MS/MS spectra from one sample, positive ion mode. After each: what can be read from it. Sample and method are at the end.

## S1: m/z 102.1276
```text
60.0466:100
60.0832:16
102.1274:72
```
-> Ion formula probably C6H16N+. tR 1.6 min.

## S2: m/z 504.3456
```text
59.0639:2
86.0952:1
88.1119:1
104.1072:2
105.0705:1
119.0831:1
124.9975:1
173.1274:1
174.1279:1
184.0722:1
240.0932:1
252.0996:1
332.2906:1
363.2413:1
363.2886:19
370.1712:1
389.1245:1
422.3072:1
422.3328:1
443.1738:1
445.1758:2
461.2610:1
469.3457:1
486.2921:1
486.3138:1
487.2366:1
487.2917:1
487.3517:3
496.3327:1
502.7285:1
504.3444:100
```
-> Ion formula probably C26H51NO6P+. This ion alone may not settle the call. tR 1.6 min.
Peak formulas, by exact mass: m/z 104.1072 C5H14NO+ | m/z 184.0722 C5H15NO4P+ | m/z 363.2886 C23H39O3+ | m/z 504.3444 C26H51NO6P+ (precursor)

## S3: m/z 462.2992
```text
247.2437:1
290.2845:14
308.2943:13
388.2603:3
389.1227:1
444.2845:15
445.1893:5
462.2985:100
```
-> Formula candidates: C23H45NO6P+ (score 0.23, explains 80%). tR 1.7 min.

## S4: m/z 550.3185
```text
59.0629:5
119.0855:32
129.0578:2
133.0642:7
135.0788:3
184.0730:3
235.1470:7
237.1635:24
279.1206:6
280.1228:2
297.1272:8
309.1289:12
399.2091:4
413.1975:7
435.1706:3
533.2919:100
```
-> Precursor loses NH3 to 533.2919. Small ions: 119.0855 C9H11+. Formula candidates: C28H49NNaO6S+ (score 0.16, explains 93%). tR 1.7 min.

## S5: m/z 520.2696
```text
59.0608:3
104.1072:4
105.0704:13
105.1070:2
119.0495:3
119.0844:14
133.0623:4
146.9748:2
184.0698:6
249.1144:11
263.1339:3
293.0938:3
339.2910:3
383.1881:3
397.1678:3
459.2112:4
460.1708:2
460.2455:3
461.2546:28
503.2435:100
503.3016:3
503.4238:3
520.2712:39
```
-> Ion formula probably C31H38NO6+. tR 1.8 min.
Peak formulas, by exact mass: m/z 105.0704 C8H9+ | m/z 249.1144 C17H15NO+• | m/z 461.2546 C29H35NO4+• | m/z 503.2435 C31H35O6+ | m/z 520.2712 C31H38NO6+ (precursor)

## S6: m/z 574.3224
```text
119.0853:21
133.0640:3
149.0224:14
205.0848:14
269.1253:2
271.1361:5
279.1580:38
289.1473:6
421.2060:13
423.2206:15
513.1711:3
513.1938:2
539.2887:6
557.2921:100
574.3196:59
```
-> Formula candidates: C28H48NO11+ (score 0.60, explains 84%). If right, neutral C28H44O11, [M+NH4]+. Under C28H48NO11+: fragment formulas: 557.2921 C28H45O11+, 423.2206 C19H35O10+, 421.2060 C19H33O10+, 279.1580 C16H23O4+, 205.0848 C12H13O3+, 149.0224 C8H5O3+, 119.0853 C9H11+. tR 1.8 min.

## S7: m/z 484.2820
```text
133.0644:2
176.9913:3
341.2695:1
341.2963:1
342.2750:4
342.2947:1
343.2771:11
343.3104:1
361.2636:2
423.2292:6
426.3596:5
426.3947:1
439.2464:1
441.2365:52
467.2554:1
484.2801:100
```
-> Likely the lipid LPE O-18:3 (C23H44NO6P, [M+Na]+). tR 1.7 min.
Peak formulas, by exact mass: m/z 176.9913 C3H7NaO5P+ | m/z 342.2750 C21H37NNaO+ | m/z 423.2292 C21H37NaO5P+ | m/z 441.2365 C21H39NaO6P+ | m/z 484.2801 C23H44NNaO6P+ (precursor)

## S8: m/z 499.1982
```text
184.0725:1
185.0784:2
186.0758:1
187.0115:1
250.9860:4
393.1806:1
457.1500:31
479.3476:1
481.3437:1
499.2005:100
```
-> Ion formula probably C22H38NaO7P2+. This ion alone may not settle the call. tR 1.7 min.
Peak formulas, by exact mass: m/z 185.0784 C7H14NaO4+ | m/z 457.1500 C19H32NaO7P2+ | m/z 499.2005 C22H38NaO7P2+ (precursor)

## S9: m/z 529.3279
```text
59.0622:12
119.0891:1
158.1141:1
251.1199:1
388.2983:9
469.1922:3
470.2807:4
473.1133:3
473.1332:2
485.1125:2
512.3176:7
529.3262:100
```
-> Ion formula probably C28H50O7P+. This ion alone may not settle the call. tR 1.7 min.

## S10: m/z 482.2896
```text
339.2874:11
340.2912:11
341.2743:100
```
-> Ion formula probably C22H45NO8P+. This scan alone may not settle the call. tR 1.7 min.

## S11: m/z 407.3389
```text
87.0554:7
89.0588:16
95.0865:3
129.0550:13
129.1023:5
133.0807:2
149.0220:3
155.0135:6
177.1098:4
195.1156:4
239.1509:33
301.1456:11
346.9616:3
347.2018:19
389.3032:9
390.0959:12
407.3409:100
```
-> Small ions: 129.0550 C6H9O3+, 95.0865 C7H11+, 89.0588 C4H9O2+, 87.0554 C3H7N2O+. tR 1.7 min.

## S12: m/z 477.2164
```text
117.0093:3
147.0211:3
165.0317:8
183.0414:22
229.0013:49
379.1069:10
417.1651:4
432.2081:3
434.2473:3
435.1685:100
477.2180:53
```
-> Ion formula probably C22H39O7P2+. Likely class: Benzene and substituted derivatives. tR 1.6 min.
Peak formulas, by exact mass: m/z 165.0317 C5H10O4P+ | m/z 229.0013 C5H11O6P2+ | m/z 379.1069 C15H25O7P2+ | m/z 435.1685 C19H33O7P2+ | m/z 477.2180 C22H39O7P2+ (precursor)

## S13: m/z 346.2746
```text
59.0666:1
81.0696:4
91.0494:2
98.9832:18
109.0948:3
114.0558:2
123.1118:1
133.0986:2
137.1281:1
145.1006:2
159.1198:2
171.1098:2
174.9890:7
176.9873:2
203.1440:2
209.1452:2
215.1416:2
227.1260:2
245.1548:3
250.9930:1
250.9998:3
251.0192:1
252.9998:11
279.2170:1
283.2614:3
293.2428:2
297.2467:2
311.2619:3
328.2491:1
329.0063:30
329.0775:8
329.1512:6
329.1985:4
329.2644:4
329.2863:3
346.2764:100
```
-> Ion formula probably C22H36NO2+. tR 1.6 min.

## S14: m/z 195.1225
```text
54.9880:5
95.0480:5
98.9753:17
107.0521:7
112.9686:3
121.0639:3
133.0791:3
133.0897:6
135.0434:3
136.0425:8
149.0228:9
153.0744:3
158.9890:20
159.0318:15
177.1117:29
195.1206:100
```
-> Precursor loses H2O to 177.1117, C3H6 to 153.0744. tR 1.7 min.

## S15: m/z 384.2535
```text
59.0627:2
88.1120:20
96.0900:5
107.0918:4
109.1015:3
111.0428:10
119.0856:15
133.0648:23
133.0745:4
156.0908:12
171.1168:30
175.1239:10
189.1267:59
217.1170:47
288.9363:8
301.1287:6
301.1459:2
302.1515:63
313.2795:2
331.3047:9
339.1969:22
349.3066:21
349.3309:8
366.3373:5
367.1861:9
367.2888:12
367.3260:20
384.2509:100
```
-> Ion formula probably C24H34NO3+. This scan alone may not settle the call. tR 1.6 min.

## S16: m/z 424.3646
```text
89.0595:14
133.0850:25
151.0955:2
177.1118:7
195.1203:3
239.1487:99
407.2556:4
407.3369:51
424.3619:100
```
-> [M+NH4]+ of C22H46O6; probably Laureth-5, CCCCCCCCCCCCOCCOCCOCCOCCOCCO or a near isomer. Likely class: Organooxygen compounds. tR 1.7 min.
Peak formulas, by exact mass: m/z 239.1487 C10H23O6+ | m/z 407.3369 C22H47O6+ | m/z 424.3619 C22H50NO6+ (precursor)
Ranked candidates for C22H46O6 [M+NH4]+: Laureth-5, CCCCCCCCCCCCOCCOCCOCCOCCOCCO (0.78) | CCCCCCCCCCC(C)OCCOCCOCCOCCOCCO (0.04) | something else (0.18)

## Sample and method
Organism or sample type: Mus musculus
Material: sciatic nerve
Strain: C57BL/6
Time: 16 weeks of age
Treatment: high-fat diet
Title: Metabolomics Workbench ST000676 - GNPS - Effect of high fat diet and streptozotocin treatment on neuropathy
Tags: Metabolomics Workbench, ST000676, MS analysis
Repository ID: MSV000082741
